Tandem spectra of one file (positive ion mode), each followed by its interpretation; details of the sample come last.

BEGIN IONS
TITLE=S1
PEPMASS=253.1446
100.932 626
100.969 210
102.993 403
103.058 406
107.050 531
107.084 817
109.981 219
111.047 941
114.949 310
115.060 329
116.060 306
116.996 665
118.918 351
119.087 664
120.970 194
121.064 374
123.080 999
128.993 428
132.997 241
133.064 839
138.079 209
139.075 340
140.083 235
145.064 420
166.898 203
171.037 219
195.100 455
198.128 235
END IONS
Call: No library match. No formula scored well. Eluted at 9.0 min.

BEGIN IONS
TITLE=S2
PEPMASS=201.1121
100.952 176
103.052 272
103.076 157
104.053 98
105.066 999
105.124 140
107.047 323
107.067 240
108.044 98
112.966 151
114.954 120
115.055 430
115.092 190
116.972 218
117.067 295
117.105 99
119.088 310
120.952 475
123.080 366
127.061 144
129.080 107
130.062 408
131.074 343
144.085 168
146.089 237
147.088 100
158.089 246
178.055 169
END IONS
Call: Best ion formula, uncertain: C10H17O4+. This scan alone may not settle the call. Some main peaks are unassigned, so the spectrum may be mixed. Eluted at 9.0 min.

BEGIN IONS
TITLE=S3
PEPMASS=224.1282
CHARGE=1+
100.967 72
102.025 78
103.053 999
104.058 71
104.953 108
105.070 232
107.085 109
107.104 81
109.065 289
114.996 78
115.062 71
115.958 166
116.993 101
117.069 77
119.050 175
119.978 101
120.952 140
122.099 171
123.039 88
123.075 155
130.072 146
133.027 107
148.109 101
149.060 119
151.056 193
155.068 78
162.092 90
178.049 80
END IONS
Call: Best ion formula, uncertain: C12H18NO3+. Eluted at 9.1 min.

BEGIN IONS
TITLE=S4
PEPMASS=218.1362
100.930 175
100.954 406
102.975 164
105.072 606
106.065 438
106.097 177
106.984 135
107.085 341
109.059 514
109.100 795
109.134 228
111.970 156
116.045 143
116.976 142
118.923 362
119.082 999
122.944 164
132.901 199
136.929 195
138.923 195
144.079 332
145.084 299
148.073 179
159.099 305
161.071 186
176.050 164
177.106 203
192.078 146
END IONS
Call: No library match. No formula scored well. Eluted at 9.1 min.

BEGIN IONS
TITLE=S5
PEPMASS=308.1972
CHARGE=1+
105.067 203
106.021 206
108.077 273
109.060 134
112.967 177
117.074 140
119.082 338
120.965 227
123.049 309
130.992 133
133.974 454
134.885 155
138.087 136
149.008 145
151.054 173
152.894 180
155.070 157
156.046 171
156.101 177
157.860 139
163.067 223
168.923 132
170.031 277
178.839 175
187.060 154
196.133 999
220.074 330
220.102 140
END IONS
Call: Best ion formula, uncertain: C16H26N3O3+. Some main peaks are unassigned, so the spectrum may be mixed. Eluted at 9.2 min.

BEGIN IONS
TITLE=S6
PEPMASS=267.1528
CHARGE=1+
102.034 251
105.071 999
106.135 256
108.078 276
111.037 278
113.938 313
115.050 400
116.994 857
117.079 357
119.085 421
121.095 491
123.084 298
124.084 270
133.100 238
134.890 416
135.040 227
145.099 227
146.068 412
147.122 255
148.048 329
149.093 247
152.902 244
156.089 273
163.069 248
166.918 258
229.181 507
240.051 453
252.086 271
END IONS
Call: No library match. No formula scored well. Precursor loses C6H10O4 to 121.095. Eluted at 9.2 min.

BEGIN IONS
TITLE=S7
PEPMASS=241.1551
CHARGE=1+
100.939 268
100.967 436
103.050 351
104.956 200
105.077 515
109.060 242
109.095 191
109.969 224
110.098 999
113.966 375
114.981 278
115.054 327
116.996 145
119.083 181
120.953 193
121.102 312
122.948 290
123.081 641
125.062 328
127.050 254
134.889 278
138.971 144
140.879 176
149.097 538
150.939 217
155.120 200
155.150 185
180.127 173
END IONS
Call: Best ion formula, uncertain: C12H21N2O3+. Some main peaks are unassigned, so the spectrum may be mixed. Eluted at 9.3 min.

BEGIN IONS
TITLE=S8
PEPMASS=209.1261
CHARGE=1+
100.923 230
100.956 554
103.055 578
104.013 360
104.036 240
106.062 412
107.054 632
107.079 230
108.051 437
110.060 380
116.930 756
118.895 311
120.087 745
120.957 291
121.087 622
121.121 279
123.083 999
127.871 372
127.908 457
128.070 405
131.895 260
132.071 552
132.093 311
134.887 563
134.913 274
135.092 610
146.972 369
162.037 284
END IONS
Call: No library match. No formula scored well. Eluted at 9.3 min.

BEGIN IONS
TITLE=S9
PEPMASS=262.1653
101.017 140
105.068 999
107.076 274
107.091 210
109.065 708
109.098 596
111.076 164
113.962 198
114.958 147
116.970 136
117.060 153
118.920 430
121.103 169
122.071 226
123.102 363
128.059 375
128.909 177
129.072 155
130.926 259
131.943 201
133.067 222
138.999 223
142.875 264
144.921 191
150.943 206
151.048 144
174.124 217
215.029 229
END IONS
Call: Best ion formula, uncertain: C12H24NO5+. This scan alone may not settle the call. Some main peaks are unassigned, so the spectrum may be mixed. Eluted at 9.3 min.

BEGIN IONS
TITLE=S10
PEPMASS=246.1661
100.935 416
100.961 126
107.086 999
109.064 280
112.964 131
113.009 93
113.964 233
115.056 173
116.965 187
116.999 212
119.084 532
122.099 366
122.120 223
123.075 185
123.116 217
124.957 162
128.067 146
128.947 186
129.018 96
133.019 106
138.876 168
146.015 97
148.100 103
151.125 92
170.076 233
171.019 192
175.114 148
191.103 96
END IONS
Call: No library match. No formula scored well. Eluted at 9.3 min.

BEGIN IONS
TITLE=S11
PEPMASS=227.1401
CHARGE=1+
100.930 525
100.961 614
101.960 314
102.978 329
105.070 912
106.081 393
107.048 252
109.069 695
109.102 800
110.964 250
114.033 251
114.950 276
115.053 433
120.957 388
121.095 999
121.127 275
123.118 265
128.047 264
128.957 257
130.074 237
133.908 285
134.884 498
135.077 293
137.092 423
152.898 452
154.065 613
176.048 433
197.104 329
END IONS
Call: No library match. No formula scored well. Fragments with one fitting formula: 109.102 C8H13+, 105.070 C8H9+. Eluted at 9.4 min.

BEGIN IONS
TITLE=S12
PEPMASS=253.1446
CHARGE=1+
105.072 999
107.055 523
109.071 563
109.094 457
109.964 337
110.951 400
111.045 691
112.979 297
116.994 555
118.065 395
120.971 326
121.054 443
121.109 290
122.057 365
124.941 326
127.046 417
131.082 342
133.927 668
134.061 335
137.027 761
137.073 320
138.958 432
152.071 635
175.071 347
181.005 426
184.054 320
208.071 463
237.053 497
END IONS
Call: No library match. No formula scored well. Fragments with one fitting formula: 131.082 C5H11N2O2+, 118.065 C8H8N+, 111.045 C6H7O2+. Eluted at 9.4 min.

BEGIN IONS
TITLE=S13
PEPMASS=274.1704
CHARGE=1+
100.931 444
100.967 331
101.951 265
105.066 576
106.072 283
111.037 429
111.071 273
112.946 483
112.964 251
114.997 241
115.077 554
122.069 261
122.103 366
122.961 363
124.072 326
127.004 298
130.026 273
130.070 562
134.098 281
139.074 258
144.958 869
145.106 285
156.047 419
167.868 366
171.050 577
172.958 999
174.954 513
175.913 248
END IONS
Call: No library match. No formula scored well. Eluted at 9.4 min.

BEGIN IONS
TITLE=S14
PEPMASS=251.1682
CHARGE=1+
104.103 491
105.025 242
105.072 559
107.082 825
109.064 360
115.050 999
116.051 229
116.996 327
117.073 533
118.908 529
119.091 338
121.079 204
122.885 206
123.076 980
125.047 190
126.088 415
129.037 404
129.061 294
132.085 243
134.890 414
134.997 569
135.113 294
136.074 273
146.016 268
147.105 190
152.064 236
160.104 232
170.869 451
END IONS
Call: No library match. No formula scored well. Precursor loses C3H9NO2 to 160.104. Eluted at 9.5 min.

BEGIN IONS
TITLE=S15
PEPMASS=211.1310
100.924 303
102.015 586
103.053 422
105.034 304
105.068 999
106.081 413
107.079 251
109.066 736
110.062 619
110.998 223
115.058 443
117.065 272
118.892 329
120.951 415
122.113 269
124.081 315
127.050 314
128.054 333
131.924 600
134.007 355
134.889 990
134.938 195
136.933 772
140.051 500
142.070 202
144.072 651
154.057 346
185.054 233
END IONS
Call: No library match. No formula scored well. Eluted at 9.5 min.

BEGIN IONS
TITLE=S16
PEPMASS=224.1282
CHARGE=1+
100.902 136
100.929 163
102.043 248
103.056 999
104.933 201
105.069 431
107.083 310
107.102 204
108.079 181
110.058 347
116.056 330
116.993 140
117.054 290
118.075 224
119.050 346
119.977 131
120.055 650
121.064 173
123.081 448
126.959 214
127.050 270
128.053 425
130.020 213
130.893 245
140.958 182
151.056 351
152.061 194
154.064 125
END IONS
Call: Best ion formula, uncertain: C12H18NO3+. This scan alone may not settle the call. Some main peaks are unassigned, so the spectrum may be mixed. Eluted at 9.5 min.

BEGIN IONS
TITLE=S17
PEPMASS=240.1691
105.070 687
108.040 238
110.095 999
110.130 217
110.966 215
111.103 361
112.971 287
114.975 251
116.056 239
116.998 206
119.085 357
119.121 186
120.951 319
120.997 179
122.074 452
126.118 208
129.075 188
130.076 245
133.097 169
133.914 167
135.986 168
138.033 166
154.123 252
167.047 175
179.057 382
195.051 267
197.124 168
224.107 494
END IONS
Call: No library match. No formula scored well. Fragments with one fitting formula: 154.123 C9H16NO+, 133.097 C5H13N2O2+, 105.070 C8H9+. Eluted at 9.5 min.

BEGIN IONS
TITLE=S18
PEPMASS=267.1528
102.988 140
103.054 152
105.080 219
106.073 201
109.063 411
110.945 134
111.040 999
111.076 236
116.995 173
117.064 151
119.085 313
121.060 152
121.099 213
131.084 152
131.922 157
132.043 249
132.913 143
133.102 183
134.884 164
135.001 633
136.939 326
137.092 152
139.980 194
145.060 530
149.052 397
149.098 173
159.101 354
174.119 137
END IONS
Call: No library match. No formula scored well. Fragments with one fitting formula: 103.054 C8H7+. Eluted at 9.6 min.

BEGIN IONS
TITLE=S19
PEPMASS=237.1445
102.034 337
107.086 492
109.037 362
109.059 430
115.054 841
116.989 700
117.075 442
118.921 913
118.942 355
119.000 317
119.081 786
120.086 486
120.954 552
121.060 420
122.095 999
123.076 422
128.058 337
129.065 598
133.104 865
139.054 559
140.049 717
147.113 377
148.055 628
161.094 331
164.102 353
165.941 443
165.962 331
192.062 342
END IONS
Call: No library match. No formula scored well. Eluted at 9.6 min.

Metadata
Listed for the study as a whole: rat, mouse
Mass spectrometer: 6530 QTOF/MS
Preparation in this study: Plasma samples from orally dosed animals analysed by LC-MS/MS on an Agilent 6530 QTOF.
Material: plasma
Time: 1 h
Project: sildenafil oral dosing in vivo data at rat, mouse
Keywords: sildenafil, in vivo, oral dosing, rat, mouse
Accession: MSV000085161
